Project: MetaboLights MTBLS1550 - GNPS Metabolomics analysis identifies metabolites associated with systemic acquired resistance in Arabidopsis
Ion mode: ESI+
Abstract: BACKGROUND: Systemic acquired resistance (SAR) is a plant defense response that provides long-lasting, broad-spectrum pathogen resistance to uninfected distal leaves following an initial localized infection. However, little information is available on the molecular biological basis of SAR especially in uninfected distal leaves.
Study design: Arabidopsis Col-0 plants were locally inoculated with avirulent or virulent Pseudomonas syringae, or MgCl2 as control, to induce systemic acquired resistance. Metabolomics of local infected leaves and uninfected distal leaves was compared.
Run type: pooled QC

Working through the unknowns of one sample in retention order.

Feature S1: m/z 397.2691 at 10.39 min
[55.0549:3] (C4H7+)|[69.0705:1] (C5H9+)|[70.0294:1] (C3H4NO+)|[82.0657:2] (C5H8N+)|[84.0814:8] (C5H10N+)|[96.0813:2] (C6H10N+)|[110.0968:1] (C7H12N+)|[112.0759:2] (C6H10NO+)|[138.1278:6] (C9H16N+)|[193.1340:4] (C11H17N2O+)|[198.1489:1] (C11H20NO2+ (loss of C10H17NO3))|[209.1279:1] (C11H17N2O2+ (loss of C10H20O3))|[223.1442:10] (C12H19N2O2+ (loss of C9H18O3))|[263.1757:1] (C15H23N2O2+ (loss of C6H14O3))|[293.1852:12]|[295.1992:1]|[367.2589:5] (C20H35N2O4+ (loss of CH2O))|[397.2693:100] (precursor).
C21H37N2O5+; most likely C21H36N2O5 as [M+H]+. No structure assigned. Confidence 0.71.

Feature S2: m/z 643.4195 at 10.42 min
[67.0550:33] (C5H7+)|[79.0549:32] (C6H7+)|[81.0704:42] (C6H9+)|[91.0547:36] (C7H7+)|[93.0703:38] (C7H9+)|[105.0702:46] (C8H9+)|[107.0858:24] (C8H11+)|[109.0651:17] (C7H9O+)|[119.0857:23] (C9H11+)|[121.0648:19] (C8H9O+)|[131.0856:24] (C10H11+)|[145.1012:17] (C11H13+)|[275.2002:89] (C18H27O2+)|[276.2038:78]|[349.2372:34] (C21H33O4+)|[350.2395:41]|[624.4338:100]|[625.4360:56].
The ion is C38H59O8+. A better scan would help confirm this. Confidence 0.92.

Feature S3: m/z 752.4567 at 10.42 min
[55.0550:9] (C4H7+)|[67.0550:29] (C5H7+)|[79.0549:33] (C6H7+)|[81.0704:25] (C6H9+)|[91.0548:17] (C7H7+)|[93.0705:41] (C7H9+)|[95.0859:19] (C7H11+)|[105.0701:26] (C8H9+)|[107.0860:19] (C8H11+)|[131.0857:9] (C10H11+)|[145.1009:10] (C11H13+)|[147.1169:11] (C11H15+)|[275.2007:41] (C18H27O2+)|[281.1747:17] (C16H25O4+)|[307.2253:33]|[323.1247:25]|[555.3719:100] (C37H49NO3+•)|[573.3901:31].
Best ion formula, uncertain: C40H66NO12+. Confidence 0.58.

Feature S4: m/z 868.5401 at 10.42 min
[67.0550:14] (C5H7+)|[79.0547:13] (C6H7+)|[81.0704:22] (C6H9+)|[91.0546:12] (C7H7+)|[93.0705:16] (C7H9+)|[95.0860:10] (C7H11+)|[105.0702:16] (C8H9+)|[109.0652:9] (C7H9O+)|[119.0857:13] (C9H11+)|[131.0859:12] (C10H11+)|[273.1846:22] (C18H25O2+)|[275.2006:37] (C18H27O2+)|[291.1953:22] (C18H27O3+)|[349.2368:28] (C21H33O4+)|[639.4247:100]|[640.4257:15]|[671.4510:42] (C40H63O8+ (loss of C6H15NO6))|[689.4606:35].
C46H78NO14+; most likely C46H74O14 as [M+NH4]+. No structure assigned. Confidence 0.77.

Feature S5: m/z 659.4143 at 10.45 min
[55.0551:21] (C4H7+)|[67.0548:23] (C5H7+)|[79.0547:27] (C6H7+)|[81.0704:36] (C6H9+)|[91.0547:28] (C7H7+)|[93.0704:23] (C7H9+)|[105.0702:22] (C8H9+)|[107.0858:28] (C8H11+)|[153.0909:23] (C9H13O2+)|[247.1687:32] (C16H23O2+)|[265.1785:23]|[289.1784:24]|[321.2056:78] (C19H29O4+)|[395.2432:27] (C22H35O6+)|[609.3788:26] (C37H53O7+ (loss of CH6O2))|[627.3878:34]|[641.4053:67] (C38H57O8+ (loss of H2O))|[659.4150:100] (precursor).
Best ion formula, uncertain: C38H59O9+. Confidence 0.53.

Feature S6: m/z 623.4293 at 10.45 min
[55.0551:4] (C4H7+)|[67.0548:9] (C5H7+)|[79.0548:10] (C6H7+)|[81.0704:10] (C6H9+)|[83.0499:5] (C5H7O+)|[91.0547:11] (C7H7+)|[93.0702:11] (C7H9+)|[95.0859:7] (C7H11+)|[105.0702:12] (C8H9+)|[107.0860:7] (C8H11+)|[119.0856:6] (C9H11+)|[121.0651:5] (C8H9O+)|[133.1012:9] (C10H13+)|[145.1011:5] (C11H13+)|[257.1898:7] (C18H25O+)|[275.1999:40]|[293.2099:4]|[623.4296:100] (precursor).
Best ion formula, uncertain: C39H59O6+. This ion alone may not settle the call. Confidence 0.69.

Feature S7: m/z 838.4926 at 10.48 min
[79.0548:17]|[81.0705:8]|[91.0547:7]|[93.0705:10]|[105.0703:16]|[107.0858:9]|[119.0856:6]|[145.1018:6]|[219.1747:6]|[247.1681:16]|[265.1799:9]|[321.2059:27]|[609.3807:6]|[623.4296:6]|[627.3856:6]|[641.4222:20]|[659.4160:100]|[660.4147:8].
Fragments with one fitting formula: 145.1018 C11H13+, 119.0856 C9H11+, 107.0858 C8H11+, 105.0703 C8H9+, 93.0705 C7H9+, 91.0547 C7H7+, 79.0548 C6H7+.

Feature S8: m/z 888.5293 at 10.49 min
[67.0549:36] (C5H7+)|[71.0498:34] (C4H7O+)|[79.0548:46] (C6H7+)|[81.0704:100] (C6H9+)|[91.0548:36] (C7H7+)|[93.0705:28] (C7H9+)|[95.0859:27] (C7H11+)|[109.0650:40] (C7H9O+)|[109.1014:20] (C8H13+)|[117.0702:19] (C9H9+)|[119.0859:21] (C9H11+)|[131.0853:21] (C10H11+)|[475.3038:20]|[507.3317:43] (C29H47O7+)|[659.4099:51]|[677.4233:35]|[691.4410:63] (C39H63O10+ (loss of C6H15NO6))|[888.5311:69] (precursor).
Best ion formula, uncertain: C45H78NO16+. Confidence 0.90.

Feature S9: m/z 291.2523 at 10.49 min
[57.0707:35] (C4H9+)|[71.0862:27] (C5H11+)|[85.1017:24] (C6H13+)|[89.0602:100]|[107.0706:4]|[121.0288:4]|[133.0860:27]|[151.0964:43] (C6H15O4+ (loss of C10H20))|[274.0919:5]|[291.2537:6] (precursor).
[M+H]+ of C16H34O4; probably 2-[2-(2-decoxyethoxy)ethoxy]ethanol, CCCCCCCCCCOCCOCCOCCO or a near isomer. Confidence 0.72.
Structure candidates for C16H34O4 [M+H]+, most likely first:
- 0.72 2-[2-(2-decoxyethoxy)ethoxy]ethanol, CCCCCCCCCCOCCOCCOCCO
- 0.03 2-[2-[2-(8-methylnonoxy)ethoxy]ethoxy]ethanol, CC(C)CCCCCCCOCCOCCOCCO
- 0.25 something else

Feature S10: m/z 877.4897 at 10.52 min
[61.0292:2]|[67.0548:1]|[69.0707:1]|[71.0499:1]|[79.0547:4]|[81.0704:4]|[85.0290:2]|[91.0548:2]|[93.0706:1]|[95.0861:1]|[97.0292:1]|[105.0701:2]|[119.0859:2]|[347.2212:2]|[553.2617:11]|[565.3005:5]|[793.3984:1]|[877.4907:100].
Fragments with one fitting formula: 119.0859 C9H11+, 105.0701 C8H9+, 95.0861 C7H11+, 91.0548 C7H7+, 85.0290 C4H5O2+, 81.0704 C6H9+, 79.0547 C6H7+, 67.0548 C5H7+.

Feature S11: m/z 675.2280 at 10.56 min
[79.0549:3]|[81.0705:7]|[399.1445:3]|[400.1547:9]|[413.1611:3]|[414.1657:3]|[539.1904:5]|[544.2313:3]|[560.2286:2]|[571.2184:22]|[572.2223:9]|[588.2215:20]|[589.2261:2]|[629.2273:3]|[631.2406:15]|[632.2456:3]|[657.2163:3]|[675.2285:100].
Neutral losses: CO2 to 631.2406. Fragments with one fitting formula: 81.0705 C6H9+.

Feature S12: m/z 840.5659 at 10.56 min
[81.0705:4] (C6H9+)|[87.0446:13] (C4H7O2+)|[89.0602:46] (C4H9O2+)|[91.0544:6] (C7H7+)|[93.0706:4] (C7H9+)|[121.0650:11] (C8H9O+)|[133.0860:23] (C6H13O3+)|[147.0807:7] (C10H11O+)|[149.0967:4] (C10H13O+)|[150.0678:4]|[165.0914:4] (C10H13O2+)|[233.1902:13] (C16H25O+)|[277.2162:10] (C18H29O2+)|[625.4085:5]|[643.4208:6]|[661.4240:4]|[823.5425:4] (C42H79O15+ (loss of NH3))|[840.5670:100] (precursor).
Best ion formula, uncertain: C42H82NO15+. Confidence 0.74.
Structure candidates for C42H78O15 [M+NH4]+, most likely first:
- 0.30 Triton X-100.14, CC(C)(C)CC(C)(C)c1ccc(OCCOCCOCCOCCOCCOCCOCCOCCOCCOCCOCCOCCOCCOCCO)cc1
- 0.15 CCCCCCCCc1ccc(OCCOCCOCCOCCOCCOCCOCCOCCOCCOCCOCCOCCOCCOCCO)cc1
- 0.55 something else

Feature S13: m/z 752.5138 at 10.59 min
[57.0707:49] (C4H9+ from *C(C)(C)C)|[87.0447:18] (C4H7O2+)|[89.0602:71] (C4H9O2+ from *CCOCCO)|[91.0548:3]|[93.0701:3]|[119.0858:3] (C9H11+)|[121.0649:16] (C8H9O+)|[133.0858:33] (C6H13O3+ from *CCOCCOCCO)|[135.0802:3] (C9H11O+)|[147.0797:3] (C10H11O+)|[149.0954:2]|[150.0673:2]|[233.1900:16] (C16H25O+ from *CCOc1ccc(C(C)(C)CC(C)(C)C)cc1)|[277.2157:19] (C18H29O2+ from *CCOCCOc1ccc(C(C)(C)CC(C)(C)C)cc1)|[735.4914:3] (C38H71O13+ (loss of NH3))|[752.5129:100] (precursor).
Likely CC(C)(C)CC(C)(C)c1ccc(OCCOCCOCCOCCOCCOCCOCCOCCOCCOCCOCCOCCO)cc1 (C38H70O13, [M+NH4]+). Class: Benzene and substituted derivatives. Confidence 0.74.
Structure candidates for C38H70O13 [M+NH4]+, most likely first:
- 0.74 CC(C)(C)CC(C)(C)c1ccc(OCCOCCOCCOCCOCCOCCOCCOCCOCCOCCOCCOCCO)cc1
- 0.04 CCCCCCCCc1ccc(OCCOCCOCCOCCOCCOCCOCCOCCOCCOCCOCCOCCO)cc1
- 0.22 something else

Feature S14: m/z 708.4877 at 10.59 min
[57.0707:38] (C4H9+ from *C(C)(C)C)|[87.0445:11] (C4H7O2+)|[89.0602:53] (C4H9O2+ from *CCOCCO)|[91.0544:4] (C7H7+)|[93.0704:3] (C7H9+)|[119.0859:3] (C9H11+)|[121.0650:13] (C8H9O+)|[131.0704:2] (C6H11O3+)|[133.0860:28] (C6H13O3+ from *CCOCCOCCO)|[147.0804:6] (C10H11O+)|[149.0963:3] (C10H13O+)|[150.0678:3]|[165.0907:4] (C10H13O2+)|[177.1118:5] (C8H17O4+ from *CCOCCOCCOCCO)|[233.1896:15] (C16H25O+ from *CCOc1ccc(C(C)(C)CC(C)(C)C)cc1)|[277.2158:15] (C18H29O2+ from *CCOCCOc1ccc(C(C)(C)CC(C)(C)C)cc1)|[691.4584:6]|[708.4879:100] (precursor).
Likely Octoxynol-11, CC(C)(C)CC(C)(C)c1ccc(OCCOCCOCCOCCOCCOCCOCCOCCOCCOCCOCCO)cc1 (C36H66O12, [M+NH4]+). Confidence 0.75.
Structure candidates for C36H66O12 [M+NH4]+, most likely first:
- 0.75 Octoxynol-11, CC(C)(C)CC(C)(C)c1ccc(OCCOCCOCCOCCOCCOCCOCCOCCOCCOCCOCCO)cc1
- 0.03 CCCCCCCCc1ccc(OCCOCCOCCOCCOCCOCCOCCOCCOCCOCCOCCO)cc1
- 0.22 something else

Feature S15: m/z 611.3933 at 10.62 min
[55.0550:9] (C4H7+)|[67.0548:15] (C5H7+)|[69.0704:9] (C5H9+)|[79.0548:17] (C6H7+)|[81.0704:22] (C6H9+)|[91.0549:12] (C7H7+)|[93.0703:12] (C7H9+)|[105.0701:17] (C8H9+)|[109.0652:9] (C7H9O+)|[119.0856:10] (C9H11+)|[135.0804:6] (C9H11O+)|[149.0960:6] (C10H13O+)|[161.0961:10] (C11H13O+)|[245.1531:31] (C16H21O2+)|[273.1845:11] (C18H25O2+)|[275.1997:10]|[593.3832:23] (C37H53O6+ (loss of H2O))|[611.3929:100] (precursor).
Best ion formula, uncertain: C37H55O7+. Confidence 0.54.

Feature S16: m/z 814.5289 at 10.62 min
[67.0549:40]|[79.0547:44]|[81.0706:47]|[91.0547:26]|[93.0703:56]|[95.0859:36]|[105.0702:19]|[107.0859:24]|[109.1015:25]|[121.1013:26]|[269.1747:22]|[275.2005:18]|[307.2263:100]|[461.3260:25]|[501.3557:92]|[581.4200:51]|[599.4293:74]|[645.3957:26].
Fragments with one fitting formula: 121.1013 C9H13+, 109.1015 C8H13+, 107.0859 C8H11+, 105.0702 C8H9+, 95.0859 C7H11+, 93.0703 C7H9+, 91.0547 C7H7+, 79.0547 C6H7+.

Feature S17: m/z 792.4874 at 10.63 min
[67.0549:9] (C5H7+)|[79.0548:9] (C6H7+)|[81.0704:9] (C6H9+)|[91.0547:10] (C7H7+)|[93.0703:12] (C7H9+)|[105.0702:10] (C8H9+)|[107.0858:7] (C8H11+)|[131.0854:10] (C10H11+)|[133.1012:7] (C10H13+)|[145.1010:8] (C11H13+)|[247.1696:7] (C16H23O2+)|[265.1797:8] (C16H25O3+)|[275.2001:40] (C18H27O2+)|[321.2058:14] (C19H29O4+)|[349.2366:12]|[595.4001:8] (C37H55O6+ (loss of C6H15NO6))|[613.4091:100] (C37H57O7+ (loss of C6H13NO5))|[614.4124:18].
Tentatively arabidopside A, CCC=CCC1C(=O)C=CC1CCCCCCCC(=O)OCC(COC1OC(CO)C(O)C(O)C1O)OC(=O)CCCCCC1C=CC(=O)C1CC=CCC or a related isomer (C43H66O12, [M+NH4]+). Confidence 0.52.
Structure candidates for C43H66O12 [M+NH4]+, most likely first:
- 0.41 arabidopside A, CCC=CCC1C(=O)C=CC1CCCCCCCC(=O)OCC(COC1OC(CO)C(O)C(O)C1O)OC(=O)CCCCCC1C=CC(=O)C1CC=CCC
- 0.06 CCC=CCC1C(=O)C=CC1CCCCCCCC(=O)OC(COC(=O)CCCCCC1C=CC(=O)C1CC=CCC)COC1OC(CO)C(O)C(O)C1O (in silico)
- 0.53 something else

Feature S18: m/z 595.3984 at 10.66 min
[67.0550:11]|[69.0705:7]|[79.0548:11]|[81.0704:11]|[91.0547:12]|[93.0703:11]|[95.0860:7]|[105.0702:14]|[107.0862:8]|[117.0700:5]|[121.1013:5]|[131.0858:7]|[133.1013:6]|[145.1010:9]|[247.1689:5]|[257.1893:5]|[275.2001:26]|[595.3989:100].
Formula candidates: C37H55O6+ (score 0.75, explains 86%). Under C37H55O6+: fragment formulas: 275.2001 C18H27O2+, 247.1689 C16H23O2+, 145.1010 C11H13+, 133.1013 C10H13+, 131.0858 C10H11+, 121.1013 C9H13+, 117.0700 C9H9+, 107.0862 C8H11+, 105.0702 C8H9+, 95.0860 C7H11+, 93.0703 C7H9+, 91.0547 C7H7+, 81.0704 C6H9+, 79.0548 C6H7+, 69.0705 C5H9+, 67.0550 C5H7+. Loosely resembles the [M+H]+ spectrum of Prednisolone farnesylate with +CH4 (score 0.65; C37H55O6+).

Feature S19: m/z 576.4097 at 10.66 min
[57.0707:34] (C4H9+)|[87.0446:6] (C4H7O2+)|[89.0602:40] (C4H9O2+)|[91.0547:1]|[93.0703:3] (C7H9+)|[121.0649:16] (C8H9O+)|[133.0859:23] (C6H13O3+)|[135.0810:1]|[147.0806:5] (C10H11O+)|[149.0957:1]|[165.0908:9] (C10H13O2+)|[177.1123:4] (C8H17O4+)|[209.1176:2] (C12H17O3+)|[233.1898:10] (C16H25O+)|[277.2154:14]|[559.3815:14]|[576.4098:100] (precursor).
Tentatively Anapoe-X-114, CC(C)(C)CC(C)(C)c1ccc(OCCOCCOCCOCCOCCOCCOCCOCCO)cc1 (C30H54O9, [M+NH4]+). Confidence 0.52.
Structure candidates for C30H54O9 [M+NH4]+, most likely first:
- 0.52 Anapoe-X-114, CC(C)(C)CC(C)(C)c1ccc(OCCOCCOCCOCCOCCOCCOCCOCCO)cc1
- 0.11 CCCCCCCCc1ccc(OCCOCCOCCOCCOCCOCCOCCOCCO)cc1
- 0.37 something else

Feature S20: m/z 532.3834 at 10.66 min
[57.0707:36] (C4H9+ from *C(C)(C)C)|[87.0446:4] (C4H7O2+)|[89.0602:47]|[91.0546:4] (C7H7+)|[93.0705:5] (C7H9+)|[119.0857:2] (C9H11+)|[121.0649:18] (C8H9O+)|[133.0859:27]|[147.0806:6] (C10H11O+)|[165.0909:12] (C10H13O2+)|[177.1129:6]|[209.1169:3] (C12H17O3+)|[233.1898:10] (C16H25O+ from *CCOc1ccc(C(C)(C)CC(C)(C)C)cc1)|[277.2160:14] (C18H29O2+ from *CCOCCOc1ccc(C(C)(C)CC(C)(C)C)cc1)|[403.2341:3] (C20H35O8+ from *c1ccc(OCCOCCOCCOCCOCCOCCOCCO)cc1)|[515.3572:23] (C28H51O8+ (loss of NH3))|[516.3605:3]|[532.3839:100] (precursor).
Likely CC(C)(C)CC(C)(C)c1ccc(OCCOCCOCCOCCOCCOCCOCCO)cc1 (C28H50O8, [M+NH4]+). Confidence 0.76.
Structure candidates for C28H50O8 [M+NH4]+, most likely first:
- 0.76 CC(C)(C)CC(C)(C)c1ccc(OCCOCCOCCOCCOCCOCCOCCO)cc1
- 0.24 something else

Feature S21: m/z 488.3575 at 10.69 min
[57.0707:39] (C4H9+ from *C(C)(C)C)|[87.0447:2]|[89.0602:51]|[91.0547:4] (C7H7+)|[93.0703:6] (C7H9+)|[121.0649:21] (C8H9O+)|[133.0859:26]|[135.0804:2]|[147.0806:5] (C10H11O+)|[165.0907:19] (C10H13O2+)|[177.1124:7]|[209.1181:5] (C12H17O3+)|[233.1886:9]|[277.2157:13]|[359.2068:8] (C18H31O7+ from *c1ccc(OCCOCCOCCOCCOCCOCCO)cc1)|[471.3314:43] (C26H47O7+ (loss of NH3))|[472.3335:9]|[488.3581:100] (precursor).
Likely CC(C)(C)CC(C)(C)c1ccc(OCCOCCOCCOCCOCCOCCO)cc1 (C26H46O7, [M+NH4]+). Confidence 0.77.
Structure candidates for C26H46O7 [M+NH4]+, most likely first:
- 0.77 CC(C)(C)CC(C)(C)c1ccc(OCCOCCOCCOCCOCCOCCO)cc1
- 0.23 something else

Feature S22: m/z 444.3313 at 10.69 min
[57.0707:51] (C4H9+ from *C(C)(C)C)|[89.0602:53]|[93.0703:11] (C7H9+)|[121.0650:46] (C8H9O+)|[133.0859:31]|[147.0802:7] (C10H11O+)|[165.0909:31] (C10H13O2+)|[177.1122:5]|[209.1179:9] (C12H17O3+)|[233.1900:8] (C16H25O+ from *CCOc1ccc(C(C)(C)CC(C)(C)C)cc1)|[277.2156:11]|[315.1799:42] (C16H27O6+ from *c1ccc(OCCOCCOCCOCCOCCO)cc1)|[427.3050:100] (C24H43O6+ (loss of NH3))|[428.3096:12]|[444.3312:77] (precursor).
Likely CC(C)(C)CC(C)(C)c1ccc(OCCOCCOCCOCCOCCO)cc1 (C24H42O6, [M+NH4]+). Confidence 0.76.
Structure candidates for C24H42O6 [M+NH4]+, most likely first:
- 0.76 CC(C)(C)CC(C)(C)c1ccc(OCCOCCOCCOCCOCCO)cc1
- 0.24 something else

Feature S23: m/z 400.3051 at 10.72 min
[57.0707:43] (C4H9+)|[71.0864:3]|[89.0603:34]|[91.0548:4]|[93.0702:9] (C7H9+)|[95.0495:4] (C6H7O+)|[97.0288:4] (C5H5O2+)|[101.0605:3]|[121.0649:31] (C8H9O+)|[133.0858:13]|[165.0907:24] (C10H13O2+)|[183.1022:3]|[209.1170:4]|[233.1901:3]|[271.1538:89] (C14H23O5+ (loss of C8H19N))|[383.2786:100] (C22H39O5+ (loss of NH3))|[384.2812:11]|[400.3046:15] (precursor).
Tentatively Triton X-45(n=4), CC(C)(C)CC(C)(C)c1ccc(OCCOCCOCCOCCO)cc1 (C22H38O5, [M+NH4]+). Class: Benzene and substituted derivatives. Confidence 0.68.
Structure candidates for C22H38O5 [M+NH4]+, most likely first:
- 0.68 Triton X-45(n=4), CC(C)(C)CC(C)(C)c1ccc(OCCOCCOCCOCCO)cc1
- 0.03 CCCCCC(C)(C)c1ccc(OCCOCCOCCOCCO)cc1
- 0.29 something else

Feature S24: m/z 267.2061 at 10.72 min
[55.0549:2] (C4H7+)|[57.0707:5] (C4H9+)|[69.0705:3] (C5H9+ (loss of C10H18N2O2))|[70.0292:3] (C3H4NO+ (loss of C12H23NO))|[82.0656:4] (C5H8N+ (loss of C10H19NO2))|[84.0813:2] (C5H10N+ (loss of C10H17NO2))|[86.0969:5] (C5H12N+ (loss of C10H15NO2))|[96.0811:2] (C6H10N+ (loss of C9H17NO2))|[110.0603:1] (C6H8NO+ (loss of C9H19NO))|[114.0916:7] (C6H12NO+ (loss of C9H15NO))|[138.1278:8] (C9H16N+ (loss of C6H11NO2))|[154.1225:11] (C9H16NO+ (loss of C6H11NO))|[181.1333:2] (C10H17N2O+ (loss of C5H10O))|[182.1173:3] (C10H16NO2+ (loss of C5H11N))|[211.1800:4] (C12H23N2O+ (loss of C3H4O))|[237.1958:13] (C14H25N2O+ (loss of CH2O))|[239.2114:7] (C14H27N2O+ (loss of CO))|[267.2063:100] (precursor).
Best ion formula, uncertain: C15H27N2O2+. Confidence 0.71.

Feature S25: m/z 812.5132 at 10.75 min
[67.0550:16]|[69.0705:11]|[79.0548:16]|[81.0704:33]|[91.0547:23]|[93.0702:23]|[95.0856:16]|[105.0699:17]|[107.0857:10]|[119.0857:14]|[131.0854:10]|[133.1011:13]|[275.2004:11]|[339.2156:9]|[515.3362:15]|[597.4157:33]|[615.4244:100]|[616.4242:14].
Fragments with one fitting formula: 133.1011 C10H13+, 131.0854 C10H11+, 119.0857 C9H11+, 107.0857 C8H11+, 105.0699 C8H9+, 95.0856 C7H11+, 93.0702 C7H9+, 91.0547 C7H7+, 81.0704 C6H9+, 79.0548 C6H7+.
